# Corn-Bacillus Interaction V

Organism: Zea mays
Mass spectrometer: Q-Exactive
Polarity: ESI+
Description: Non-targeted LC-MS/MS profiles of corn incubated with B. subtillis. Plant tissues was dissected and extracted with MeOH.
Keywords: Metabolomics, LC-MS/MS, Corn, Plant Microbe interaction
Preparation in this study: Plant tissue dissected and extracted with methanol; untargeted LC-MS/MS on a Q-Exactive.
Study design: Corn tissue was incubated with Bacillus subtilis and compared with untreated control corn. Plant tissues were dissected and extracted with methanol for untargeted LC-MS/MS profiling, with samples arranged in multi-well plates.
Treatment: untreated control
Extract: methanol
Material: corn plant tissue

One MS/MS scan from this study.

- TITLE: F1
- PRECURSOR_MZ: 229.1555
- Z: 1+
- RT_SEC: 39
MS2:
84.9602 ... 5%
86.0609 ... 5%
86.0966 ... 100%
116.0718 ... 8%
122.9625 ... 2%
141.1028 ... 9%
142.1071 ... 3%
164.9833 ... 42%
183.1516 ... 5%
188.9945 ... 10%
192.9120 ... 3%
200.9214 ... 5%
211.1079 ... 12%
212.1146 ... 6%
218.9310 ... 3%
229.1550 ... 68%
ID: Tentative composition C11H21N2O3+. Likely class: Carboxylic acids and derivatives. Estimated probability 0.51.
Annotated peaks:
86.0609: C4H8NO+
86.0966: C5H12N+
116.0718: C5H10NO2+
141.1028: C7H13N2O+ (loss of C4H8O2)
229.1550: precursor
